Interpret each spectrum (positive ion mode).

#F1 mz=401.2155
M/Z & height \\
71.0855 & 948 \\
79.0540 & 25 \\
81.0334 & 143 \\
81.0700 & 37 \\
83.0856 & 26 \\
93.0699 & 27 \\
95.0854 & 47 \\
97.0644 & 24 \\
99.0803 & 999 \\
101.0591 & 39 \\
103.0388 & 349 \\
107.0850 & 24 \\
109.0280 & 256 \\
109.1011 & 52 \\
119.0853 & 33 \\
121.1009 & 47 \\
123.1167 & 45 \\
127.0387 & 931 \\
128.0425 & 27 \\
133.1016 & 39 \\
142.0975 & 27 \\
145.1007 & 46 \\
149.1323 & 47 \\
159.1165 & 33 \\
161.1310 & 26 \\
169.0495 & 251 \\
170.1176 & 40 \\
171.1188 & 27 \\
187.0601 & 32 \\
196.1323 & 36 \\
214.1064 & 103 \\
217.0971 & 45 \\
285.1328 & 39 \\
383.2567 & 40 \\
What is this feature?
Best ion formula, uncertain: C20H33O8+. This scan alone may not settle the call. Estimated probability 0.75. It comes off at 0.1 min.
Peak assignments: 71.0855 C5H11+ | 81.0334 C5H5O+ | 95.0854 C7H11+ | 99.0803 C6H11O+ | 103.0388 C4H7O3+ | 109.0280 C6H5O2+ | 109.1011 C8H13+ | 123.1167 C9H15+ | 127.0387 C6H7O3+ | 145.1007 C11H13+ | 149.1323 C11H17+ | 169.0495 C8H9O4+

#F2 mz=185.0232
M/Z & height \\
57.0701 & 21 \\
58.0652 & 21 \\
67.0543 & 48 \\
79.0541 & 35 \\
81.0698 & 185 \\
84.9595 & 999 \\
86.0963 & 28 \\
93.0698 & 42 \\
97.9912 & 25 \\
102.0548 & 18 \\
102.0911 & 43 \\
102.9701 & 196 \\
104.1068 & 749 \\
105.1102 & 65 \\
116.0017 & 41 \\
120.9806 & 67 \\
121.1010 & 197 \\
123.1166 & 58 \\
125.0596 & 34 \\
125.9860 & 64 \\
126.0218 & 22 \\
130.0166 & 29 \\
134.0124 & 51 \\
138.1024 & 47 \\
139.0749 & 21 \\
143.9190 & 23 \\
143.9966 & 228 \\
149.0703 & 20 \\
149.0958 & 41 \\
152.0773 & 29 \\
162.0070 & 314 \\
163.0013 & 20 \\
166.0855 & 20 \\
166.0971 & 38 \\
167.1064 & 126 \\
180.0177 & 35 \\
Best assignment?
Probably not a sample metabolite as such: calcium adduct ion, CaC5H9N2O3+. This scan alone may not settle the call. Estimated probability 0.91. It comes off at 0.3 min.

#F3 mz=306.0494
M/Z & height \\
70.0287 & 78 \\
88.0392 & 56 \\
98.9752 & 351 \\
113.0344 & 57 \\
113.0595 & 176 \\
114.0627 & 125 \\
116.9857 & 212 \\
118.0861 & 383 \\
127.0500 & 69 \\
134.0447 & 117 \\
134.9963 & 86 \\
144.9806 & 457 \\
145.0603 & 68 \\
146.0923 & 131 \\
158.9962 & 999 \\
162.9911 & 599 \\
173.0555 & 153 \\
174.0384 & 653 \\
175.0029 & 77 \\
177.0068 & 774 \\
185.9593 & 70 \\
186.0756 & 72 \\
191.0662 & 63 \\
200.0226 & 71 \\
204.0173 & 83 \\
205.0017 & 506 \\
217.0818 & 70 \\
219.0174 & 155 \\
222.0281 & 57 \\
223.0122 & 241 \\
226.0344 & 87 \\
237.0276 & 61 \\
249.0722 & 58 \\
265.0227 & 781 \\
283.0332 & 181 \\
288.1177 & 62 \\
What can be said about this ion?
Likely metal adduct ion. This scan alone may not settle the call. Estimated probability 0.79. It comes off at 0.3 min.

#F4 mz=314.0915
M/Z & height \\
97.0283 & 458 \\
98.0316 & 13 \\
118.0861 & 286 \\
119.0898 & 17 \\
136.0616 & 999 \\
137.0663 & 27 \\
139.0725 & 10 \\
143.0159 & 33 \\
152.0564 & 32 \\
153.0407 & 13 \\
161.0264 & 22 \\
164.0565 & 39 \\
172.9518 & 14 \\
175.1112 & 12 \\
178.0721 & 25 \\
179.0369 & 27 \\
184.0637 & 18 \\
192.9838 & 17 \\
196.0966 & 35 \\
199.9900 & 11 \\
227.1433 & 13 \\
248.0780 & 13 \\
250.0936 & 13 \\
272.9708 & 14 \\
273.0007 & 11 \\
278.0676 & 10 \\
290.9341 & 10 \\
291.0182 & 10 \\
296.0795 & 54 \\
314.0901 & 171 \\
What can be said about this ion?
[M+H]+ of C11H15N5O4S; a weak lead is 5'-Deoxy-5'-(methylsulfinyl)adenosine, C[S+]([O-])CC1OC(n2cnc3c(N)ncnc32)C(O)C1O or something close to it. Likely class: 5'-deoxyribonucleosides. Estimated probability 0.60. It comes off at 0.3 min.
Candidates for C11H15N5O4S [M+H]+, with the chance of each: 5'-Deoxy-5'-(methylsulfinyl)adenosine, C[S+]([O-])CC1OC(n2cnc3c(N)ncnc32)C(O)C1O, p=0.24 | none of these, p=0.76
Peak assignments: 97.0283 C5H5O2+ | 118.0861 C5H12NO2+ | 136.0616 C5H6N5+ | 314.0901 C11H16N5O4S+ precursor

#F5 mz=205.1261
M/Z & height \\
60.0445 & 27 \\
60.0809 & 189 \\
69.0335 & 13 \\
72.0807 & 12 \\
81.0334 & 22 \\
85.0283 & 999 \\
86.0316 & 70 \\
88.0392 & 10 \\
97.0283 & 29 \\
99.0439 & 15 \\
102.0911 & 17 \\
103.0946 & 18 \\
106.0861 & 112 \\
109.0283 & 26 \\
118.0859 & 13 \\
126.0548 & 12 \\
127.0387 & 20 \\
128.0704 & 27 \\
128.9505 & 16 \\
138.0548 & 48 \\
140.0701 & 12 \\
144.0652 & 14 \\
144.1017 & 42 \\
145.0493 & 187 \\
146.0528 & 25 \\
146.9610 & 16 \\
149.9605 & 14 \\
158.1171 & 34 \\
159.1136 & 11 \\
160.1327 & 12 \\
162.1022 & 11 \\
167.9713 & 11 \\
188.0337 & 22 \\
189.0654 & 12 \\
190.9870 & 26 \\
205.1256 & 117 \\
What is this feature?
The ion is C9H18NO4+. The selected precursor is its M+1 isotope peak. Estimated probability 0.98. It comes off at 0.4 min.

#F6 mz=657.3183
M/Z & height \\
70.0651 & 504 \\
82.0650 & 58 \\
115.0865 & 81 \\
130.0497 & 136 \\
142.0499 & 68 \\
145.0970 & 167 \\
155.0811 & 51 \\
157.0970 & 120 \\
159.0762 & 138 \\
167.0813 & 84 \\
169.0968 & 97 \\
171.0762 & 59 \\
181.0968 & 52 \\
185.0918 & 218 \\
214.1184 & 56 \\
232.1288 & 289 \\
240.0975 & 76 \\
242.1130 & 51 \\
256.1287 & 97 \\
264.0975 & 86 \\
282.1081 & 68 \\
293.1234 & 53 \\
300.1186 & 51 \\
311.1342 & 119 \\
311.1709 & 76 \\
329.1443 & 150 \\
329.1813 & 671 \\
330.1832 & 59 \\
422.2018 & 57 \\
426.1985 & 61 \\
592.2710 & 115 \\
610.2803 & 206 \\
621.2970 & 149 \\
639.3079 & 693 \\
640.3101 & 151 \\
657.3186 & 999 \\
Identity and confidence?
Mass differences fit H2O to 639.3079, 2 H2O to 621.2970. Fragments with one fitting formula: 171.0762 C7H11N2O3+, 169.0968 C8H13N2O2+, 167.0813 C8H11N2O2+, 159.0762 C6H11N2O3+, 157.0970 C7H13N2O2+, 155.0811 C7H11N2O2+, 145.0970 C6H13N2O2+, 142.0499 C6H8NO3+, 130.0497 C5H8NO3+, 115.0865 C5H11N2O+, 82.0650 C5H8N+, 70.0651 C4H8N+. Formula candidates: C26H49N4O15+ 0.13. It comes off at 0.4 min.

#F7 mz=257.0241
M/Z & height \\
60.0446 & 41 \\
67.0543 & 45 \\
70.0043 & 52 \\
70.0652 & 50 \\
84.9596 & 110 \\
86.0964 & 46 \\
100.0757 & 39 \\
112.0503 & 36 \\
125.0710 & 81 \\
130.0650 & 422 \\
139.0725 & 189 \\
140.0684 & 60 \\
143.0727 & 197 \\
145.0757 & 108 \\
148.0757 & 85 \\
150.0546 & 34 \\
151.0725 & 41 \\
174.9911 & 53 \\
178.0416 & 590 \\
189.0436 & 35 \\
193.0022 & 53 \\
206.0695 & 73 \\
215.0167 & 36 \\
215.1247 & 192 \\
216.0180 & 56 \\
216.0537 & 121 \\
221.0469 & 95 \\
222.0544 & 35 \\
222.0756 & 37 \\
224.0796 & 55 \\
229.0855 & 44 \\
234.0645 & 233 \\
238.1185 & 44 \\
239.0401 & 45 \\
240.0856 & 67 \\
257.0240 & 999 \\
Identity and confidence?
Best ion formula, uncertain: C11H11Cl2N2O+. This scan alone may not settle the call. Estimated probability 0.83. It comes off at 0.4 min.
Peak assignments: 60.0446 C2H6NO+ | 67.0543 C5H7+ | 70.0652 C4H8N+ | 84.9596 CH3Cl2+ | 100.0757 C5H10NO+ | 125.0710 C6H9N2O+ | 130.0650 C9H8N+ | 143.0727 C10H9N+• | 145.0757 C9H9N2+ | 148.0757 C9H10NO+ | 178.0416 C10H9ClN+ (CH2ClNO lost) | 221.0469 C11H10ClN2O+ (HCl lost) | 257.0240 C11H11Cl2N2O+ precursor

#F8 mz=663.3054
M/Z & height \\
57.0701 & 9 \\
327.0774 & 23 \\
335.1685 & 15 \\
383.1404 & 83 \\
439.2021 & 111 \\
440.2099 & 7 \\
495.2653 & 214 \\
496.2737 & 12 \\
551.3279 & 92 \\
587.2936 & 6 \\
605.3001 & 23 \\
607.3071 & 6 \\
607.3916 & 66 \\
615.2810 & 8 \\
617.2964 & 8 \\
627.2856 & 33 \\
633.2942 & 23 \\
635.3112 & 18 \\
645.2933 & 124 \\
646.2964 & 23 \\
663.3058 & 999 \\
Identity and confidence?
Ion C27H44N8NaO10+, likely [M+Na]+ of C27H44N8O10; structure open. Likely class: Carboxylic acids and derivatives. This ion alone may not settle the call. Estimated probability 0.89. It comes off at 0.4 min.
Peak assignments: 496.2737 C21H39N5NaO7+ | 605.3001 C25H42N8NaO8+ (C2H2O2 lost) | 633.2942 C26H42N8NaO9+ (CH2O lost) | 635.3112 C26H44N8NaO9+ (CO lost) | 663.3058 C27H44N8NaO10+ precursor

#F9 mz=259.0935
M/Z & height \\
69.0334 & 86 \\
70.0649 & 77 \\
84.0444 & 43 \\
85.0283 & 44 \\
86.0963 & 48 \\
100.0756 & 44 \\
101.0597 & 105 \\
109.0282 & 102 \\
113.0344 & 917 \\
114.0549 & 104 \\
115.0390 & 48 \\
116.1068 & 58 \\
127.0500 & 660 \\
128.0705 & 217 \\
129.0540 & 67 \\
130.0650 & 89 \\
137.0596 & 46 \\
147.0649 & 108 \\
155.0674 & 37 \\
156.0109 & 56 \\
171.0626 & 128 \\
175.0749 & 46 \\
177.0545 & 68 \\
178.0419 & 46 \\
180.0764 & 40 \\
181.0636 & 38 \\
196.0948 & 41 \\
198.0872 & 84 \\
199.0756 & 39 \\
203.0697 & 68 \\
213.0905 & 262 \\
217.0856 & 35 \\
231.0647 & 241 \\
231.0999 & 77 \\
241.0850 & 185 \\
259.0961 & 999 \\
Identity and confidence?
Best ion formula, uncertain: C15H15O4+. It comes off at 0.5 min.

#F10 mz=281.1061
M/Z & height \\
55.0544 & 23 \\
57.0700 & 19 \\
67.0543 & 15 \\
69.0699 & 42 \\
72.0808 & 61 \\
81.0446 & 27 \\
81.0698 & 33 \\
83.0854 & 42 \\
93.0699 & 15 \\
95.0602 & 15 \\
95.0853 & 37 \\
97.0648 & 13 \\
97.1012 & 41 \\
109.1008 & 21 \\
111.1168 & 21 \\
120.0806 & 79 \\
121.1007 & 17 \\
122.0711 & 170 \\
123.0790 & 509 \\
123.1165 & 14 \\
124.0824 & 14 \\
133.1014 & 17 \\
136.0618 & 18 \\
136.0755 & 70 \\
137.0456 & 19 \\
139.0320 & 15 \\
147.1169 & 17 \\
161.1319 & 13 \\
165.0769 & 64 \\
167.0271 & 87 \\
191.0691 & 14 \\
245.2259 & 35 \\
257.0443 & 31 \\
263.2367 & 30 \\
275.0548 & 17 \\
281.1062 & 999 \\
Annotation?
Best ion formula, uncertain: C12H17N4O2S+. Estimated probability 0.63. It comes off at 0.5 min.
Candidates for C12H16N4O2S [M+H]+, with the chance of each: Cc1ncc(Cn2c(C)c(CCO)sc2=O)c(N)n1, p=0.43 | none of these, p=0.57
Peak assignments: 55.0544 C4H7+ | 69.0699 C5H9+ | 72.0808 C4H10N+ | 81.0446 C4H5N2+ | 81.0698 C6H9+ | 83.0854 C6H11+ | 95.0853 C7H11+ | 97.1012 C7H13+ | 109.1008 C8H13+ | 111.1168 C8H15+ | 120.0806 C8H10N+ | 122.0711 C6H8N3+ | 123.0790 C6H9N3+• | 136.0755 C8H10NO+ | 165.0769 C7H9N4O+ | 167.0271 C7H7N2OS+ | 281.1062 C12H17N4O2S+ precursor

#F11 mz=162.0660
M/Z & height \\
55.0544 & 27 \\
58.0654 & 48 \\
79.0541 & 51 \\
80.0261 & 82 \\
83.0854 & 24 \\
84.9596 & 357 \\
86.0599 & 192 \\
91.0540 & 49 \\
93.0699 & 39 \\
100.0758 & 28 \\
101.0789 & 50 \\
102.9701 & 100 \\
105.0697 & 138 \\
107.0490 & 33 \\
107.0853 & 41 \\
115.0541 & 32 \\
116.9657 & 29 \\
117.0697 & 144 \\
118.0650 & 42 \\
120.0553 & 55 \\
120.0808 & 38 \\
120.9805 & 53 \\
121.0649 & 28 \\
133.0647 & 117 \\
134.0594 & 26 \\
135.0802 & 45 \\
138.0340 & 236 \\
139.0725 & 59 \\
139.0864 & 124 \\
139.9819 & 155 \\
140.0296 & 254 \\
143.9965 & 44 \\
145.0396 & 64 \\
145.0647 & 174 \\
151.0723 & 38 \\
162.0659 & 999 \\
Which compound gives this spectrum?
Best ion formula, uncertain: C8H8N3O+. It comes off at 0.6 min.

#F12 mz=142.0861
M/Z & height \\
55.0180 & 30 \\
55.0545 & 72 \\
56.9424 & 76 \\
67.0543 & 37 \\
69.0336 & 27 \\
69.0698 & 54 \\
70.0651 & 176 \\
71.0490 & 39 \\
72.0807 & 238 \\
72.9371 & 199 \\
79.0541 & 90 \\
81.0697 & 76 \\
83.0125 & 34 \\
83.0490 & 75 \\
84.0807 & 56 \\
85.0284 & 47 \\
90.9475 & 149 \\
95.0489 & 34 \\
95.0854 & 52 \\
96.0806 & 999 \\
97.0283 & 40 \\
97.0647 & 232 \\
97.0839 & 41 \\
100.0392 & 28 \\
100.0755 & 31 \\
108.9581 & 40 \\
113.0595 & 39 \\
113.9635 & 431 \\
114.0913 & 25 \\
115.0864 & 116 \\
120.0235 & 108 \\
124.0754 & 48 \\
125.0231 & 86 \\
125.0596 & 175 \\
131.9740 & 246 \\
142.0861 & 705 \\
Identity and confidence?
Ion C7H12NO2+, likely [M+H]+ of C7H11NO2; structure open. Estimated probability 0.77. It comes off at 0.7 min.
Peak assignments: 55.0545 C4H7+ (C3H5NO2 lost) | 69.0698 C5H9+ (C2H3NO2 lost) | 70.0651 C4H8N+ (C3H4O2 lost) | 72.0807 C4H10N+ (C3H2O2 lost) | 79.0541 C6H7+ (CH5NO2 lost) | 81.0697 C6H9+ (CH3NO2 lost) | 83.0490 C5H7O+ (C2H5NO lost) | 84.0807 C5H10N+ (C2H2O2 lost) | 85.0284 C4H5O2+ (C3H7N lost) | 96.0806 C6H10N+ (CH2O2 lost) | 97.0647 C6H9O+ (CH3NO lost) | 124.0754 C7H10NO+ (H2O lost) | 125.0596 C7H9O2+ (NH3 lost) | 142.0861 C7H12NO2+ precursor

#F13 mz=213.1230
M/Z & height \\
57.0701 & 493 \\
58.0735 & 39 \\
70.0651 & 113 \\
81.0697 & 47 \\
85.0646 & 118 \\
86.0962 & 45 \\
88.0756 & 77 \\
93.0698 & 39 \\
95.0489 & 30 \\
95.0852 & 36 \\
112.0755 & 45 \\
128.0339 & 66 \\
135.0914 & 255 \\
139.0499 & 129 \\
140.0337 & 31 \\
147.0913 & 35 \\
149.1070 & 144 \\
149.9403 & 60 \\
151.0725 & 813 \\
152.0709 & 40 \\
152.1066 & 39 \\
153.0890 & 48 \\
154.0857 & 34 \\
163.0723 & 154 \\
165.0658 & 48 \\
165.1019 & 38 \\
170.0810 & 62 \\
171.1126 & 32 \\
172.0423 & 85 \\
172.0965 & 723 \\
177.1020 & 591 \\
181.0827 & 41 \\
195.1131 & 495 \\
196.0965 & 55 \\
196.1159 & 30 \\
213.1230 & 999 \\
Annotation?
Best ion formula, uncertain: C10H17N2O3+. Estimated probability 0.82. It comes off at 0.8 min.
Peak assignments: 57.0701 C4H9+ | 70.0651 C4H8N+ | 81.0697 C6H9+ | 85.0646 C5H9O+ | 86.0962 C5H12N+ | 88.0756 C4H10NO+ | 93.0698 C7H9+ | 95.0852 C7H11+ | 112.0755 C6H10NO+ | 128.0339 C5H6NO3+ (C5H11N lost) | 135.0914 C8H11N2+ (C2H6O3 lost) | 139.0499 C6H7N2O2+ (C4H10O lost) | 147.0913 C9H11N2+ (CH6O3 lost) | 149.1070 C9H13N2+ (CH2O2 + H2O lost) | 152.0709 C8H10NO2+ (C2H7NO lost) | 152.1066 C9H14NO+ (CH3NO2 lost) | 154.0857 C8H12NO2+ (C2H5NO lost) | 165.0658 C8H9N2O2+ (C2H8O lost) | 165.1019 C9H13N2O+ (CH4O2 lost) | 170.0810 C8H12NO3+ (C2H5N lost) | 172.0965 C8H14NO3+ (C2H3N lost) | 177.1020 C10H13N2O+ (2 H2O lost) | 195.1131 C10H15N2O2+ (H2O lost) | 196.0965 C10H14NO3+ (NH3 lost) | 213.1230 C10H17N2O3+ precursor

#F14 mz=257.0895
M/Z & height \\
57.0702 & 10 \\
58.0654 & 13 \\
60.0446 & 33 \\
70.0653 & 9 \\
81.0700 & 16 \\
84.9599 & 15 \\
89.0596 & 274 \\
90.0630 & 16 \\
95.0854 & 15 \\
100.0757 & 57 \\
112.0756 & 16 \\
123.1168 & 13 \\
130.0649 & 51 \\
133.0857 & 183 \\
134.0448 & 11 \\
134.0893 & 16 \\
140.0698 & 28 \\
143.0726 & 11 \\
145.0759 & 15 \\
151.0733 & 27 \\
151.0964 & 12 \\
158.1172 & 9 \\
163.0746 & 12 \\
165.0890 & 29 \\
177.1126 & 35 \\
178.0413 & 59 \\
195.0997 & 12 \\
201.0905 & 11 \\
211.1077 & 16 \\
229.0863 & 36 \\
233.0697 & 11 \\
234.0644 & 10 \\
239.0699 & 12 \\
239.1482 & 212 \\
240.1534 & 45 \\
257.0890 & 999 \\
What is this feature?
Best ion formula, uncertain: C12H14N2NaO3+. This ion alone may not settle the call. It comes off at 0.9 min.

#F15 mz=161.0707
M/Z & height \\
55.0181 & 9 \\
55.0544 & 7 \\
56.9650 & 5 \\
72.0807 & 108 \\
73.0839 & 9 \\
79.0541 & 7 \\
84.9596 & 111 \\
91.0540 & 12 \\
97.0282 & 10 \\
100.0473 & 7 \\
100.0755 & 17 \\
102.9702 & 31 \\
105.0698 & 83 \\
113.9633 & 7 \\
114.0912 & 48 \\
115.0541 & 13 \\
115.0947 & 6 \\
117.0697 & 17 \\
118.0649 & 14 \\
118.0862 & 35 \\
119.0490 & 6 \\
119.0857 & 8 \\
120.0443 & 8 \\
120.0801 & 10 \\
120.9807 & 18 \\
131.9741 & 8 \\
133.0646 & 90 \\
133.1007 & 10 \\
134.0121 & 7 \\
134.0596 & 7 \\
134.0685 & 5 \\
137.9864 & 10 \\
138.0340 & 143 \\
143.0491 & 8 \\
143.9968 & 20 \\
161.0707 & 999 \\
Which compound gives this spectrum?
Ion C9H9N2O+, likely [M+H]+ of C9H8N2O; structure open. It comes off at 0.9 min.

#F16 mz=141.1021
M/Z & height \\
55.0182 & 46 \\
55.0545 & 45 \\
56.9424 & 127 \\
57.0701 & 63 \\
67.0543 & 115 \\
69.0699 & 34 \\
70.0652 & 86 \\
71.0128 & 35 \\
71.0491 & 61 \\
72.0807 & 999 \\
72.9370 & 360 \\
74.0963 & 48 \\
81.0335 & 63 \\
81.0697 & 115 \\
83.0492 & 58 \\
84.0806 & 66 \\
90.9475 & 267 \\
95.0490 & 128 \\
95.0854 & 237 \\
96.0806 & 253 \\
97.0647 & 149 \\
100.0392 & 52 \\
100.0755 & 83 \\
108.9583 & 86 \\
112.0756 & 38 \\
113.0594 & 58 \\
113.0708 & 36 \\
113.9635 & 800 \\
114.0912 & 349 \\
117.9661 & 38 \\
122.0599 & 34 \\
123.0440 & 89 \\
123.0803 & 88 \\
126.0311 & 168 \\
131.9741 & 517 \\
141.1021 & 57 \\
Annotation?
Best ion formula, uncertain: C7H13N2O+. It comes off at 1.0 min.

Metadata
Sample origin: Alternaria
Acquired on: Q Exactive
Study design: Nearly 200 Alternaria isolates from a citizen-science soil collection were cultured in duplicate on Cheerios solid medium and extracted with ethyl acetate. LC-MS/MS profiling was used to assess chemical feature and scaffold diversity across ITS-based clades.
Time: 3 weeks
Extract: ethyl acetate
Material: fungal culture extract
Method: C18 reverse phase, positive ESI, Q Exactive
Dataset: Chemical and Genetic Fungal Diversity
Tags: LCMS, ALTERNARIA
Repository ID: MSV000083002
